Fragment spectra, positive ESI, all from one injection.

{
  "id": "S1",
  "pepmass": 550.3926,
  "peak_list": [[86.0973,4,"C5H12N+"],[104.1078,24,"C5H14NO+"],[125.0008,4,"C2H6O4P+"],[184.0752,100],[185.0780,7],[258.1130,3],[367.3261,3],[532.3823,4,"C28H55NO6P+ (loss of H2O)"],[533.3870,2],[550.3930,25,"C28H57NO7P+ (precursor)"]]
}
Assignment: Lipid LPC 20:1 (C28H56NO7P, [M+H]+); chains and positions are not fixed. A better scan would help confirm this. Confidence 0.92. RT 450 s.

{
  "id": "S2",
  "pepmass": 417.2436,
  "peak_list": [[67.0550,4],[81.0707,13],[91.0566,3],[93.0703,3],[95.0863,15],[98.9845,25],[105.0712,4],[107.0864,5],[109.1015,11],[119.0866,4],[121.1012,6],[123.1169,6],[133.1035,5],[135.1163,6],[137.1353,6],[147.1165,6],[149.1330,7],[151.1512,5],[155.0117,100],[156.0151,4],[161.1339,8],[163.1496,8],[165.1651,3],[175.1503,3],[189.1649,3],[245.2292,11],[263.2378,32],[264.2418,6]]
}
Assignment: Fragments with one fitting formula: 163.1496 C12H19+, 149.1330 C11H17+, 107.0864 C8H11+, 95.0863 C7H11+, 81.0707 C6H9+. RT 435 s.

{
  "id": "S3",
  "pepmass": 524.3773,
  "peak_list": [[86.0972,5,"C5H12N+"],[104.1078,27,"C5H14NO+"],[125.0008,6,"C2H6O4P+"],[184.0754,100],[185.0787,7],[258.1131,4],[341.3091,5],[506.3668,5],[524.3774,23]]
}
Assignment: The ion is C26H55NO7P+. A better scan would help confirm this. Confidence 0.96. RT 440 s.

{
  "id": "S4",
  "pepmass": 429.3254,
  "peak_list": [[67.0565,20],[69.0340,15,"C4H5O+"],[71.0870,17,"C5H11+"],[81.0338,64,"C5H5O+"],[81.0709,64,"C6H9+"],[83.0855,26,"C6H11+"],[85.0290,61,"C4H5O2+"],[85.1022,66,"C6H13+"],[95.0860,100,"C7H11+"],[96.0893,11],[97.0282,79,"C5H5O2+"],[97.1018,50,"C7H13+"],[99.0446,32,"C5H7O2+"],[109.0293,99,"C6H5O2+"],[109.1017,55,"C8H13+"],[111.1179,21,"C8H15+"],[123.1182,40,"C9H15+"],[127.0399,89,"C6H7O3+"],[135.1176,13,"C10H15+"],[137.1344,26],[145.0498,27,"C6H9O4+"],[249.2623,16],[265.2540,14,"C18H33O+ (loss of C6H12O5)"],[267.2700,72,"C18H35O+ (loss of C6H10O5)"],[285.2806,32,"C18H37O2+ (loss of C6H8O4)"],[303.1881,22],[411.3151,28,"C24H43O5+ (loss of H2O)"],[429.3244,56,"C24H45O6+ (precursor)"]]
}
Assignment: The ion is C24H45O6+. A better scan would help confirm this. Confidence 0.97. RT 447 s.

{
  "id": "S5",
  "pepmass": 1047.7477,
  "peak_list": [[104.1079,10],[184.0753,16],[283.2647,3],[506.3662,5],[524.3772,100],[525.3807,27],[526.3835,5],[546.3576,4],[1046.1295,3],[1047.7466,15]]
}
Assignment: The ion is C52H109N2O14P2+. Much of the strong signal is not assigned to this ion. RT 442 s.

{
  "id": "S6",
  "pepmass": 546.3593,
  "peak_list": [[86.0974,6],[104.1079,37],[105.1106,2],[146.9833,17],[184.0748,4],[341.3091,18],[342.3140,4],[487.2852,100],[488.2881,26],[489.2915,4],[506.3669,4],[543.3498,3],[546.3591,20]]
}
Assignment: Tentatively the lipid LPC 18:0 (C26H54NO7P, [M+Na]+). RT 440 s.

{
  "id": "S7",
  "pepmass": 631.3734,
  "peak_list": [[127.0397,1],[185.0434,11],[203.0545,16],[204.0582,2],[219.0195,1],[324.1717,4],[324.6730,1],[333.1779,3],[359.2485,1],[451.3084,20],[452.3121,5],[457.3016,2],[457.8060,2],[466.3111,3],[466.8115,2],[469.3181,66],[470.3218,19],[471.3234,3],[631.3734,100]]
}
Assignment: Likely formula C30H56O12 ([M+Na]+, ion C30H56NaO12+). A better scan would help confirm this. Confidence 0.90. RT 448 s.
Ranked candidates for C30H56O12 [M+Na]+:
  CCCCCCCCCCCCCCCCCC(=O)OCC1(OC2OC(CO)C(O)C(O)C2O)OC(CO)C(O)C1O: 0.06
  CCCCCCCCCCCCCCCCCC(=O)OCC1OC(OC2(CO)OC(CO)C(O)C2O)C(O)C(O)C1O: 0.05
  CCCCCCCCCCCCCCCCCC(=O)OCC1OC(OC2OC(CO)C(O)C(O)C2O)C(O)C(O)C1O: 0.04
  CCCCCCCCCCCCCCCCCC(=O)OC1C(O)C(CO)OC1(CO)OC1OC(CO)C(O)C(O)C1O: 0.04
  something else: 0.81

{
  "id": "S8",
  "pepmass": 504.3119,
  "peak_list": [[104.1041,2],[120.9668,9,"C2H2O4P+"],[145.9996,4,"C4H5NO3P+"],[164.0110,2],[176.9951,2],[195.0048,13],[210.9699,3],[228.9780,3],[337.2083,3],[339.2920,4],[341.3095,32],[342.3185,5],[367.3246,3],[381.3054,4],[443.2592,12],[444.2563,2],[455.1982,2],[461.2688,100,"C21H43NaO7P+ (loss of C2H5N)"],[462.2718,21],[463.2711,3],[473.2041,11],[474.2052,5],[477.2312,3],[501.3415,7],[502.3458,6],[504.3128,11]]
}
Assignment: Probably LPE 18:0, C23H48NO7P, as [M+Na]+. A better scan would help confirm this. Confidence 0.70. RT 438 s.

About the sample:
Source given for the study: food metagenome
MS platform: maXis
Preparation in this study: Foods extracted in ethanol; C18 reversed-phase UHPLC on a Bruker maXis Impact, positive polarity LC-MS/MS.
Study design: Untargeted LC-MS/MS metabolomics of simple and complex foods extracted in ethanol, part of a global food survey (plate 1). Samples were run at different dilutions alongside solvent blanks and standard mixes.
Dose: 10x dilution
Method: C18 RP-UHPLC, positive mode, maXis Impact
Extract: ethanol
Material: food
Title: FOOD Project - Plate 1
